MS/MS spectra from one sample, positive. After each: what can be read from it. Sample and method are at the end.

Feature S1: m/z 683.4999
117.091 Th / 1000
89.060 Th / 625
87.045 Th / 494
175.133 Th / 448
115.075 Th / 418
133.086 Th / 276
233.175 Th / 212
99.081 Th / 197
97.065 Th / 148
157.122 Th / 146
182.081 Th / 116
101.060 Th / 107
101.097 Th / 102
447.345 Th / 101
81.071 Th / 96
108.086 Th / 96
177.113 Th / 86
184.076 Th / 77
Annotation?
By mass alone: 133.086 C6H13O3+, 117.091 C6H13O2+, 115.075 C6H11O2+, 101.097 C6H13O+, 101.060 C5H9O2+, 99.081 C6H11O+, 97.065 C6H9O+, 89.060 C4H9O2+, 87.045 C4H7O2+, 81.071 C6H9+. No confident formula. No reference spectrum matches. RT 851 s.

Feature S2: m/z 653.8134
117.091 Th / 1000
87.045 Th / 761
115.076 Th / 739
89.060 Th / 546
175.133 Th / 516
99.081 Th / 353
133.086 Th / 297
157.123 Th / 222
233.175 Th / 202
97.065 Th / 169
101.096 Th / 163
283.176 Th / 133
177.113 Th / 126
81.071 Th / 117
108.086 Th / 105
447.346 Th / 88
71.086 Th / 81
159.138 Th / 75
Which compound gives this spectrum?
By mass alone: 159.138 C9H19O2+, 157.123 C9H17O2+, 133.086 C6H13O3+, 117.091 C6H13O2+, 115.076 C6H11O2+, 101.096 C6H13O+, 99.081 C6H11O+, 97.065 C6H9O+, 89.060 C4H9O2+, 87.045 C4H7O2+, 81.071 C6H9+, 71.086 C5H11+. No confident formula. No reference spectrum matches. RT 861 s.

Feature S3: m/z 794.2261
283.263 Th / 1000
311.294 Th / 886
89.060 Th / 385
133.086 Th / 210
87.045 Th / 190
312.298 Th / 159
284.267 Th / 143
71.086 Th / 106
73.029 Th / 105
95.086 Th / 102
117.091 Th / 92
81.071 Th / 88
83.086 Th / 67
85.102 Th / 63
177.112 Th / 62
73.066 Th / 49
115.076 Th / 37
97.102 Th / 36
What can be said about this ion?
By mass alone: 133.086 C6H13O3+, 117.091 C6H13O2+, 95.086 C7H11+, 89.060 C4H9O2+, 87.045 C4H7O2+, 85.102 C6H13+, 83.086 C6H11+, 81.071 C6H9+, 73.029 C3H5O2+. No confident formula. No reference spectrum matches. RT 843 s.

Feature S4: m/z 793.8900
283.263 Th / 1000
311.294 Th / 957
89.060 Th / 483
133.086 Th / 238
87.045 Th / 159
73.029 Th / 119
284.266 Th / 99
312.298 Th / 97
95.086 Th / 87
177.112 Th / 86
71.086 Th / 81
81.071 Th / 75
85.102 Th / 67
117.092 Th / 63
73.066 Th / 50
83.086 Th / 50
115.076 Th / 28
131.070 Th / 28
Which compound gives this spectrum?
By mass alone: 133.086 C6H13O3+, 117.092 C6H13O2+, 95.086 C7H11+, 89.060 C4H9O2+, 87.045 C4H7O2+, 85.102 C6H13+, 81.071 C6H9+, 73.066 C4H9O+, 73.029 C3H5O2+, 71.086 C5H11+. No confident formula. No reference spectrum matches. RT 849 s.

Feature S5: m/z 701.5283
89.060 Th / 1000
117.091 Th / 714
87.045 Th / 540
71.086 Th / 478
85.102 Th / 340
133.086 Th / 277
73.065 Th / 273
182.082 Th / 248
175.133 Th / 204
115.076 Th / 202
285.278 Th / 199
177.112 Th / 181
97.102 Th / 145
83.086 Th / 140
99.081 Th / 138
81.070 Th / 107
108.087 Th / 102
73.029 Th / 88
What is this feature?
By mass alone: 133.086 C6H13O3+, 117.091 C6H13O2+, 115.076 C6H11O2+, 99.081 C6H11O+, 97.102 C7H13+, 89.060 C4H9O2+, 87.045 C4H7O2+, 85.102 C6H13+, 81.070 C6H9+, 73.065 C4H9O+, 73.029 C3H5O2+, 71.086 C5H11+. No confident formula. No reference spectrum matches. RT 875 s.

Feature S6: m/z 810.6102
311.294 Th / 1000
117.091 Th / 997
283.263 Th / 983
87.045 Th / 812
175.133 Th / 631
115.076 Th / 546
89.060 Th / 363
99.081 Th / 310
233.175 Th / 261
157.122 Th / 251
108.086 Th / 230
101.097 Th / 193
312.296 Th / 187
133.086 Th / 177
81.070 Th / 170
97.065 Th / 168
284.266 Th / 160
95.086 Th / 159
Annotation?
By mass alone: 157.122 C9H17O2+, 133.086 C6H13O3+, 117.091 C6H13O2+, 115.076 C6H11O2+, 101.097 C6H13O+, 99.081 C6H11O+, 97.065 C6H9O+, 95.086 C7H11+, 89.060 C4H9O2+, 87.045 C4H7O2+, 81.070 C6H9+. No confident formula. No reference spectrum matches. RT 844 s.

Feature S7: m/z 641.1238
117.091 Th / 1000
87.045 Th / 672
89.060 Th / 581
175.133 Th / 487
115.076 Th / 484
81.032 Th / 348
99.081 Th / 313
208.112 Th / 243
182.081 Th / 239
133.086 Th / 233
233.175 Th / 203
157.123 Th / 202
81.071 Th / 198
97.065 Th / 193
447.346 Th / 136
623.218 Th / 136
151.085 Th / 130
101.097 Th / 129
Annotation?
By mass alone: 157.123 C9H17O2+, 133.086 C6H13O3+, 117.091 C6H13O2+, 115.076 C6H11O2+, 101.097 C6H13O+, 99.081 C6H11O+, 97.065 C6H9O+, 89.060 C4H9O2+, 87.045 C4H7O2+. No confident formula. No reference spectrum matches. RT 853 s.

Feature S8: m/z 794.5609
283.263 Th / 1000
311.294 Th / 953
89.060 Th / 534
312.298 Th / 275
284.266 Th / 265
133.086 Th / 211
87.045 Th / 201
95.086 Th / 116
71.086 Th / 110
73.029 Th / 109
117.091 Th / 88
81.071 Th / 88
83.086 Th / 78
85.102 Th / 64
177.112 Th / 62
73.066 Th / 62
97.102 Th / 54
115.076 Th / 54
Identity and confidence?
By mass alone: 133.086 C6H13O3+, 117.091 C6H13O2+, 115.076 C6H11O2+, 97.102 C7H13+, 95.086 C7H11+, 89.060 C4H9O2+, 87.045 C4H7O2+, 85.102 C6H13+, 83.086 C6H11+, 81.071 C6H9+, 73.066 C4H9O+, 71.086 C5H11+. No confident formula. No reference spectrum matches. RT 844 s.

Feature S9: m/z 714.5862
109.102 Th / 1000 "C8H13+"
127.112 Th / 706 "C8H15O+"
201.149 Th / 567 "C11H21O3+"
151.112 Th / 488 "C10H15O+"
133.101 Th / 392 "C10H13+"
183.138 Th / 389 "C11H19O2+"
187.133 Th / 223 "C10H19O3+"
107.086 Th / 199 "C8H11+"
169.122 Th / 148 "C10H17O2+"
123.117 Th / 145 "C9H15+"
81.071 Th / 124 "C6H9+"
182.082 Th / 97 "C9H12NO3+"
105.070 Th / 69 "C8H9+"
85.065 Th / 59 "C5H9O+"
83.050 Th / 56 "C5H7O+"
91.055 Th / 55 "C7H7+"
89.060 Th / 54
93.071 Th / 54 "C7H9+"
Identity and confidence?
Likely formula C41H76O8 ([M+NH4]+, ion C41H80NO8+). Estimated probability 0.88. RT 900 s.

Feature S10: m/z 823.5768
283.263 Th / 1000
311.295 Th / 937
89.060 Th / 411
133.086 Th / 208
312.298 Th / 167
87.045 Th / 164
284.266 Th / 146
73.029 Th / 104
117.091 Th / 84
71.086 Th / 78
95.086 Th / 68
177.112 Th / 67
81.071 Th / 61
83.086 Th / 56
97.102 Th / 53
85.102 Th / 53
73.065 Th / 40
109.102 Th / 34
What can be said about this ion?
By mass alone: 133.086 C6H13O3+, 117.091 C6H13O2+, 97.102 C7H13+, 95.086 C7H11+, 89.060 C4H9O2+, 87.045 C4H7O2+, 85.102 C6H13+, 83.086 C6H11+, 81.071 C6H9+, 73.029 C3H5O2+, 71.086 C5H11+. No confident formula. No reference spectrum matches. RT 907 s.

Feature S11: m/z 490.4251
413.342 Th / 1000 "C28H45O2+ loss of C3H11NO"
445.368 Th / 157 "C29H49O3+ loss of C2H7N"
275.273 Th / 78 "C20H35+"
386.124 Th / 70
81.071 Th / 61 "C6H9+"
95.086 Th / 51 "C7H11+"
107.086 Th / 51 "C8H11+"
273.185 Th / 51
109.102 Th / 47 "C8H13+"
71.086 Th / 44 "C5H11+"
177.091 Th / 44 "C11H13O2+"
83.086 Th / 44 "C6H11+"
259.169 Th / 43 "C17H23O2+"
145.101 Th / 42 "C11H13+"
85.102 Th / 41 "C6H13+"
99.045 Th / 39
119.086 Th / 37
385.115 Th / 35
Best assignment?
Ion formula probably C31H56NO3+. Estimated probability 0.81. RT 854 s.

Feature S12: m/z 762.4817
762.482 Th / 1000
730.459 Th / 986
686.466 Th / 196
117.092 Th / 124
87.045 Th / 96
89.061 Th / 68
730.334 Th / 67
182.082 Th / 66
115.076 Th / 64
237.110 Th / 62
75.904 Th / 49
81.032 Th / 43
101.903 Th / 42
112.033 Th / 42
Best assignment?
Ion formula probably C41H70NaO11+. What was isolated is the M+1 isotope of that ion. RT 914 s.

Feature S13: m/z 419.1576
387.132 Th / 1000 "C21H20N2NaO4+ loss of CH4O"
419.159 Th / 768 "precursor"
401.110 Th / 93
291.111 Th / 58 "C16H16N2NaO2+ loss of C6H8O3"
123.042 Th / 55 "C5H8NaO2+"
292.189 Th / 33
184.930 Th / 31
91.055 Th / 31
151.083 Th / 28
106.028 Th / 25
Annotation?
Ion formula probably C22H24N2NaO5+. Estimated probability 0.55. RT 889 s.

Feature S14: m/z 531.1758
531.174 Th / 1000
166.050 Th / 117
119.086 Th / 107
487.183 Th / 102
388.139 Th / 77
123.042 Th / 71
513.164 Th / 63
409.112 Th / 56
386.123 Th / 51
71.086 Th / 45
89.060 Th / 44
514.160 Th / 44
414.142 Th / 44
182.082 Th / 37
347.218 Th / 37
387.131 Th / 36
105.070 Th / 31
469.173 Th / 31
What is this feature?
By mass alone: 119.086 C9H11+, 105.070 C8H9+, 89.060 C4H9O2+, 71.086 C5H11+. No confident formula. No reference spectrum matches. RT 833 s.

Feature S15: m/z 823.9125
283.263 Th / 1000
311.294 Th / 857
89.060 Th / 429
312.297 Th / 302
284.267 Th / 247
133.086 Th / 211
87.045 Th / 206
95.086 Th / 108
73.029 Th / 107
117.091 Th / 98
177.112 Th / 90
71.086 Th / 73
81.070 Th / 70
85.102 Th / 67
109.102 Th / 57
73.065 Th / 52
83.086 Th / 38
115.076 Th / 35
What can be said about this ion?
By mass alone: 133.086 C6H13O3+, 117.091 C6H13O2+, 109.102 C8H13+, 95.086 C7H11+, 89.060 C4H9O2+, 87.045 C4H7O2+, 85.102 C6H13+, 81.070 C6H9+, 73.065 C4H9O+, 73.029 C3H5O2+, 71.086 C5H11+. No confident formula. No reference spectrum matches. RT 912 s.

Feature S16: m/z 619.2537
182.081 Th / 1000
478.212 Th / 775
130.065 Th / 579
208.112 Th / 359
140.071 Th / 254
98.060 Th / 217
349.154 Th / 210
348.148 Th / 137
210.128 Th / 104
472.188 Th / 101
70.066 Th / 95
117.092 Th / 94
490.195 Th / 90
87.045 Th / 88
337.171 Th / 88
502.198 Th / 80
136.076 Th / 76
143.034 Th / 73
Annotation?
By mass alone: 140.071 C7H10NO2+, 130.065 C9H8N+, 117.092 C6H13O2+, 98.060 C5H8NO+. Ranked ion formulas (unconfirmed): C27H43N2O12S+ (score 0.09, explains 93%). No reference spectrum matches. RT 838 s.

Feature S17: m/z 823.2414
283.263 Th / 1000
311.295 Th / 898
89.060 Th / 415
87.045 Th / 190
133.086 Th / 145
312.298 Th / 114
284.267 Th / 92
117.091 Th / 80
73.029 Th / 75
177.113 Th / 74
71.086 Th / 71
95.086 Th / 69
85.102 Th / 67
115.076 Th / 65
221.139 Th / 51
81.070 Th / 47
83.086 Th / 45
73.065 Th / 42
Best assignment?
By mass alone: 133.086 C6H13O3+, 117.091 C6H13O2+, 115.076 C6H11O2+, 95.086 C7H11+, 89.060 C4H9O2+, 87.045 C4H7O2+, 85.102 C6H13+, 73.029 C3H5O2+, 71.086 C5H11+. No confident formula. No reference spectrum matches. RT 911 s.

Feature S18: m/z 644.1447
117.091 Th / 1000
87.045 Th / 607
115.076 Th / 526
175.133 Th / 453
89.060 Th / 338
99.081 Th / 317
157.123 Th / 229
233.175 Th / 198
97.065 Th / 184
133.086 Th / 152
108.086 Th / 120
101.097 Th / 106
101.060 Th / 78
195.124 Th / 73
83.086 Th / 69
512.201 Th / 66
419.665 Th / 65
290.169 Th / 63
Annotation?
Ranked ion formulas (unconfirmed): C26H30NO18+ (score 0.76, explains 87%). If C26H30NO18+: main product ions: 195.124 C8H19O5+, 175.133 C9H19O3+, 157.123 C9H17O2+, 133.086 C6H13O3+, 117.091 C6H13O2+, 115.076 C6H11O2+, 101.097 C6H13O+, 101.060 C5H9O2+, 99.081 C6H11O+, 97.065 C6H9O+, 89.060 C4H9O2+, 87.045 C4H7O2+, 83.086 C6H11+. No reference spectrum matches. RT 913 s.

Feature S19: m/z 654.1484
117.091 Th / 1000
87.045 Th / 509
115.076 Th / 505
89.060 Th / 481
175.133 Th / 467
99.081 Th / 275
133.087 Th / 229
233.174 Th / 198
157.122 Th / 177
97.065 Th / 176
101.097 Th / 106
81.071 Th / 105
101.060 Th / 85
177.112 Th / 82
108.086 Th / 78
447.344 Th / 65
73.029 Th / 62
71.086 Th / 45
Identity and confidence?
By mass alone: 133.087 C6H13O3+, 117.091 C6H13O2+, 115.076 C6H11O2+, 101.097 C6H13O+, 101.060 C5H9O2+, 99.081 C6H11O+, 97.065 C6H9O+, 89.060 C4H9O2+, 87.045 C4H7O2+, 81.071 C6H9+. No confident formula. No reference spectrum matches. RT 852 s.

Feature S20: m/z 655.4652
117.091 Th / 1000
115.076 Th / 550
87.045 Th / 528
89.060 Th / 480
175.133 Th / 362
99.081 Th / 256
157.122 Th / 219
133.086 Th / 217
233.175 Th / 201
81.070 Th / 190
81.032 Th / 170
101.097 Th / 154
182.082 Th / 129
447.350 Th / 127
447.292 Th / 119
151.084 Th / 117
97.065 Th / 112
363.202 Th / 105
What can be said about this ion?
By mass alone: 157.122 C9H17O2+, 133.086 C6H13O3+, 117.091 C6H13O2+, 115.076 C6H11O2+, 101.097 C6H13O+, 99.081 C6H11O+, 97.065 C6H9O+, 89.060 C4H9O2+, 87.045 C4H7O2+, 81.070 C6H9+. No confident formula. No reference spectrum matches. RT 857 s.

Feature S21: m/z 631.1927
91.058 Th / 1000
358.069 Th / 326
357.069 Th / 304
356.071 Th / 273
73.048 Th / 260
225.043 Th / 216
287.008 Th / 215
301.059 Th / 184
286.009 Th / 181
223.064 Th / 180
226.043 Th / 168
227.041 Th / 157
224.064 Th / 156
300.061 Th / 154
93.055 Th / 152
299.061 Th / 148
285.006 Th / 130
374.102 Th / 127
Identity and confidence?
By mass alone: 93.055 C3H9O3+. No confident formula. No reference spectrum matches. RT 858 s.

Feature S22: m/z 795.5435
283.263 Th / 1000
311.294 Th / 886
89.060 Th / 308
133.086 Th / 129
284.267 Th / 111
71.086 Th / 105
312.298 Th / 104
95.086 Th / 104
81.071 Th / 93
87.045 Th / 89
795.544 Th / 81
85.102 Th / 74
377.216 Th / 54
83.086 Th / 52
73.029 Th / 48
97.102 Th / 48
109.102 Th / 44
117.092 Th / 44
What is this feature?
By mass alone: 133.086 C6H13O3+, 95.086 C7H11+, 89.060 C4H9O2+, 87.045 C4H7O2+, 81.071 C6H9+. No confident formula. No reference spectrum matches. RT 829 s.

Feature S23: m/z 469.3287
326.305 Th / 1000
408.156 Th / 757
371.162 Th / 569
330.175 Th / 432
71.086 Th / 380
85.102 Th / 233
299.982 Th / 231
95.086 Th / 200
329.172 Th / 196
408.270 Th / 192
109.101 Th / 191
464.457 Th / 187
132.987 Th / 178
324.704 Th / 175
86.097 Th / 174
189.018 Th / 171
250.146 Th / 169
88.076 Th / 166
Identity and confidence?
By mass alone: 109.101 C8H13+, 95.086 C7H11+, 88.076 C4H10NO+, 86.097 C5H12N+, 85.102 C6H13+, 71.086 C5H11+. No confident formula. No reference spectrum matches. RT 830 s.

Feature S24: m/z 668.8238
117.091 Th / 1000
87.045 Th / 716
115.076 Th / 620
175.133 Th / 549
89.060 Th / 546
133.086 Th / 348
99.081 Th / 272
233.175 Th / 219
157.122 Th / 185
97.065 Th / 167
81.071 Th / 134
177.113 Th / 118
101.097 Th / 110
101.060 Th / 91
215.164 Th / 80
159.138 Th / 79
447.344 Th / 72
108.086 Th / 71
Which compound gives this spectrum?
By mass alone: 157.122 C9H17O2+, 133.086 C6H13O3+, 117.091 C6H13O2+, 115.076 C6H11O2+, 101.097 C6H13O+, 101.060 C5H9O2+, 99.081 C6H11O+, 97.065 C6H9O+, 89.060 C4H9O2+, 87.045 C4H7O2+, 81.071 C6H9+. No confident formula. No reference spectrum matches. RT 855 s.

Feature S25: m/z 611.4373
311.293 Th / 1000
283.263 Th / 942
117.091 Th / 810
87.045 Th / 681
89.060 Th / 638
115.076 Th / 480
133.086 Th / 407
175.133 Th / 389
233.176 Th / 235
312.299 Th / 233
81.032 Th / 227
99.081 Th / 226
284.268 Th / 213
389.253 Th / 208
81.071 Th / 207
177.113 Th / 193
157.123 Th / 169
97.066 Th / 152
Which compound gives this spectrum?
By mass alone: 157.123 C9H17O2+, 133.086 C6H13O3+, 117.091 C6H13O2+, 115.076 C6H11O2+, 89.060 C4H9O2+, 87.045 C4H7O2+. Ranked ion formulas (unconfirmed): C32H59N4O7+ (score 0.16, explains 81%). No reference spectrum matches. RT 863 s.

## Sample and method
MS platform: Q Exactive
Run type: blank
Dataset: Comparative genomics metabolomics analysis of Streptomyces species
